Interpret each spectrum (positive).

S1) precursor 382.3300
large [>10%]: 268.226 [C16H30NO2+]	254.212 [C15H28NO2+]	140.107 [C8H14NO+]	128.107 [C7H14NO+]	84.045 [C4H6NO+]	72.045 [C3H6NO+]	57.071 [C4H9+]. small [<10%]: 379.821	210.246	135.117 [C10H15+]	118.087 [C5H12NO2+]	117.103	116.053	109.101 [C8H13+]	108.073	100.076 [C5H10NO+]	95.086 [C7H11+]	81.070 [C6H9+]	74.097 [C4H12N+]	72.081 [C4H10N+]	69.070 [C5H9+]	67.055 [C5H7+].
Call: Ion formula probably C23H44NO3+. Confidence 0.76. Retention time: 16.6 min.

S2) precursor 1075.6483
large [>10%]: 550.322	549.318	481.256 [C27H38NaO6+]	357.131. small [<10%]: 482.257	480.249	421.233 [C25H34NaO4+]	384.155	358.134	339.120 [C18H20NaO5+]	325.141	297.110 [C16H18NaO4+].
Call: Tentatively C=C(C)C(CC=C(C)C)CC1(CC=C(C)C)C(=O)C2=C(OC(C)C(C)C2=O)C(C(CCC)CC(=O)O)=C1O or a related isomer (C32H46O6, [2M+Na]+). This ion alone may not settle the call. Confidence 0.51. Retention time: 16.7 min.

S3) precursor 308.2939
large [>10%]: 308.294 [C20H38NO+ (precursor)]	220.906	114.091 [C6H12NO+]	90.977	72.045 [C3H6NO+]	69.070 [C5H9+]	55.055 [C4H7+]. small [<10%]: 269.304	268.253	221.906	170.154 [C10H20NO+]	156.139 [C9H18NO+]	142.123 [C8H16NO+]	128.107 [C7H14NO+]	109.102 [C8H13+]	97.102 [C7H13+]	95.086 [C7H11+]	83.086 [C6H11+]	81.070 [C6H9+]	67.055 [C5H7+]	59.050 [C3H7O+]	57.070 [C4H9+].
Call: Tentatively the lipid FA 18:2 amide of dimethylamine (C20H37NO, [M+H]+). Confidence 0.57. Retention time: 16.7 min.

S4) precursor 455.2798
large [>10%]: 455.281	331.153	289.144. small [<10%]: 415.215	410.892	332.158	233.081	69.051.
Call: Formula candidates: C28H39O5+ (score 0.53, explains 65%). Top candidate: [M+H]+ of C28H38O5. If C28H39O5+: assigned ions: 331.153 C19H23O5+, 289.144 C17H21O4+, 233.081 C13H13O4+. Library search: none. Retention time: 16.8 min.

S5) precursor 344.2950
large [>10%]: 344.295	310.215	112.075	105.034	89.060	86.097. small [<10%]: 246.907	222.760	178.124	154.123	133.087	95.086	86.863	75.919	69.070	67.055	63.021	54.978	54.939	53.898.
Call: By mass alone: 154.123 C9H16NO+, 133.087 C6H13O3+, 95.086 C7H11+, 89.060 C4H9O2+, 86.097 C5H12N+, 69.070 C5H9+, 67.055 C5H7+. Commonly read as 133.087 (polyethylene glycol unit), 89.060 (polyethylene glycol unit), 86.097 (leucine or isoleucine immonium), though other structures fit. No confident formula. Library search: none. Retention time: 16.8 min.

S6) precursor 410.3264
large [>10%]: 410.328 [C24H44NO4+ (precursor)]	350.306 [C22H40NO2+ (C2H4O2 lost)]	287.127	285.224	284.222 [C16H30NO3+]	167.143 [C11H19O+]	57.070 [C4H9+]. small [<10%]: 351.309	351.121	284.194	244.997	154.086 [C8H12NO2+]	127.112 [C8H15O+]	113.964	98.024 [C4H4NO2+]	80.948	74.097 [C4H12N+].
Call: Ion formula probably C24H44NO4+. Confidence 0.84. Retention time: 17.0 min.

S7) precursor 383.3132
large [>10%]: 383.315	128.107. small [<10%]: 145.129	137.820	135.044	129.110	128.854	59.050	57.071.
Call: Ion formula C21H44NaO4+; adduct and structure open. This ion alone may not settle the call. Retention time: 17.0 min.

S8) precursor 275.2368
large [>10%]: 135.044	107.049 [C7H7O+]	99.987	81.034 [C5H5O+]	79.054 [C6H7+]. small [<10%]: 229.995	211.984	117.998.
Call: Ion formula probably C19H31O+. Confidence 0.84. Retention time: 17.0 min.

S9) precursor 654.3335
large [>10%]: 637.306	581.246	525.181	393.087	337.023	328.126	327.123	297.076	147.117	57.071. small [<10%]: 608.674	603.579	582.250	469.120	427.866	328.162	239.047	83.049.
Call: Neutral losses: NH3 to 637.306. By mass alone: 147.117 C11H15+, 57.071 C4H9+. No confident formula. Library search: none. Retention time: 17.1 min.

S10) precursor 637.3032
large [>10%]: 581.244	525.181	337.023	237.186 [C15H25O2+]	147.117 [C11H15+]	117.091 [C6H13O2+]	83.049 [C5H7O+]	59.050 [C3H7O+]	57.070 [C4H9+]	57.034 [C3H5O+]. small [<10%]: 637.308 [C23H46N6NaO13+ (precursor)]	447.347	401.037	393.085	378.268	377.268	335.164	239.049	175.148 [C13H19+]	137.133 [C10H17+]	133.101 [C10H13+]	115.076 [C6H11O2+].
Call: Ion formula probably C23H46N6NaO13+. Likely class: Organooxygen compounds. Confidence 0.89. Retention time: 17.1 min.

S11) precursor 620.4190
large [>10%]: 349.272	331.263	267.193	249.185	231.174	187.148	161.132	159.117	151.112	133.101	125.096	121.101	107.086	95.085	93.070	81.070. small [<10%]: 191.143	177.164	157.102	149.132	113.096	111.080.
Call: By mass alone: 161.132 C12H17+, 159.117 C12H15+, 157.102 C12H13+, 151.112 C10H15O+, 149.132 C11H17+, 133.101 C10H13+, 121.101 C9H13+, 113.096 C7H13O+, 107.086 C8H11+, 95.085 C7H11+, 93.070 C7H9+, 81.070 C6H9+. No confident formula. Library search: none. Retention time: 17.1 min.

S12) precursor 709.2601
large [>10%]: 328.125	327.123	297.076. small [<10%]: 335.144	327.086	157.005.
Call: Formula candidates: C34H46O14P+ (score 0.21, explains 100%). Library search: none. Retention time: 17.1 min.

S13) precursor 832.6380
large [>10%]: 133.086 [C6H13O3+]	89.060 [C4H9O2+]	87.044 [C4H7O2+]	85.102 [C6H13+]	71.086 [C5H11+]	57.071 [C4H9+]. small [<10%]: 484.067	438.701	194.892	177.113 [C8H17O4+]	117.092 [C6H13O2+]	76.089	73.066 [C4H9O+].
Call: Tentatively CCCCCCCCCCCCCCCCOCCOCCOCCOCCOCCOCCOCCOCCOCCOCCOCCOCCOCCO or a related isomer (C42H86O14, [M+NH4]+). Confidence 0.55. Retention time: 17.2 min.
Ranked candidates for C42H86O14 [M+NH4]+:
  CCCCCCCCCCCCCCCCOCCOCCOCCOCCOCCOCCOCCOCCOCCOCCOCCOCCOCCO (0.55)
  other (0.45)

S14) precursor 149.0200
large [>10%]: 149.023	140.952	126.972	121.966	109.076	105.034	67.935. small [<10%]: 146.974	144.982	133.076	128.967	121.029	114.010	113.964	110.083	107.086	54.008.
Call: Reads as inorganic or metal-containing ion. Confidence 0.80. Retention time: 17.2 min.

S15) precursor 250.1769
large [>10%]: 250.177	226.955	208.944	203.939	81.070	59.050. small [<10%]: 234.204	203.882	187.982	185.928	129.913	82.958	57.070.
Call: By mass alone: 81.070 C6H9+, 59.050 C3H7O+, 57.070 C4H9+. No confident formula. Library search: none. Retention time: 17.3 min.

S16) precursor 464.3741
large [>10%]: 268.227 [C16H30NO2+]	179.143 [C12H19O+]	95.086 [C7H11+]	74.097 [C4H12N+]	57.070 [C4H9+]. small [<10%]: 269.231	250.217	128.107 [C7H14NO+]	97.101 [C7H13+]	95.049 [C6H7O+]	81.070 [C6H9+]	81.034 [C5H5O+]	59.061	55.055.
Call: Ion formula probably C28H50NO4+. Confidence 0.56. Retention time: 17.3 min.

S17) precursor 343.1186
large [>10%]: 343.117 [C19H19O6+ (precursor)]	313.070 [C17H13O6+ (C2H6 lost)]	295.059 [C17H11O5+ (C2H8O lost)]. small [<10%]: 328.094 [C18H16O6+•]	299.093 [C17H15O5+ (C2H4O lost)]	270.026	240.233	198.084	175.029	163.076 [C10H11O2+]	117.972	105.033 [C7H5O+]	85.101	80.948	71.086 [C5H11+]	57.070 [C4H9+].
Call: C19H19O6+; most likely C19H18O6 as [M+H]+. No structure assigned. Confidence 0.71. Retention time: 17.6 min.

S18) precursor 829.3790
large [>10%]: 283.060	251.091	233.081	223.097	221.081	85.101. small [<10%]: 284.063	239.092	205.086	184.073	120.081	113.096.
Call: By mass alone: 120.081 C8H10N+, 85.101 C6H13+. No confident formula. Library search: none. Retention time: 17.6 min.

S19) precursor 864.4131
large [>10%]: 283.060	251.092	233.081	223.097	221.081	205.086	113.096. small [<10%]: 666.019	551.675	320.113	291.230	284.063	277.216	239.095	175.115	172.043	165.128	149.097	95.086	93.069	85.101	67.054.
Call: By mass alone: 165.128 C11H17O+, 113.096 C7H13O+, 85.101 C6H13+. No confident formula. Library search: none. Retention time: 17.6 min.

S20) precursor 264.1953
large [>10%]: 264.196 [C16H26NO2+ (precursor)]	112.076 [C6H10NO+]	86.096 [C5H12N+]. small [<10%]: 250.166	207.124	202.018	182.135	161.096 [C11H13O+]	133.101 [C10H13+]	117.070 [C9H9+]	105.070 [C8H9+]	91.054 [C7H7+]	84.081 [C5H10N+]	81.070 [C6H9+]	81.034 [C5H5O+]	79.054 [C6H7+]	76.006	69.070 [C5H9+]	67.055 [C5H7+]	62.019	59.900	59.061.
Call: Tentatively the lipid FA 11:3;O amide of piperidine (C16H25NO2, [M+H]+). Confidence 0.52. Retention time: 17.6 min.

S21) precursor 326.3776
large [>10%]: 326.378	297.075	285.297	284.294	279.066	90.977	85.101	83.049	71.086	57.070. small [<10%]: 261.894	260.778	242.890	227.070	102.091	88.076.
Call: Ion formula C22H48N+; adduct and structure open. Some main peaks are unassigned, so the spectrum may be mixed. Retention time: 17.6 min.

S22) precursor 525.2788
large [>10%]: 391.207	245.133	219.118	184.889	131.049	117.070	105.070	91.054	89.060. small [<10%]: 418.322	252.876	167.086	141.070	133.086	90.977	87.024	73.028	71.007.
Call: By mass alone: 117.070 C9H9+, 105.070 C8H9+, 91.054 C7H7+, 89.060 C4H9O2+, 73.028 C3H5O2+. Commonly read as 91.054 (benzyl or tropylium), though other structures fit. Formula candidates: C26H41N2O9+ (score 0.10, explains 79%). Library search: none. Retention time: 17.6 min.

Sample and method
Instrument: Q-Exactive plus
Preparation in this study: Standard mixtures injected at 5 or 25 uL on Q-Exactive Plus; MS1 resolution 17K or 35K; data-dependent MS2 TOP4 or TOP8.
This injection: material: NIH standard mixture; run type: standard; dose: concentration level 1; method: MS1 resolution 17K, TOP8
Project: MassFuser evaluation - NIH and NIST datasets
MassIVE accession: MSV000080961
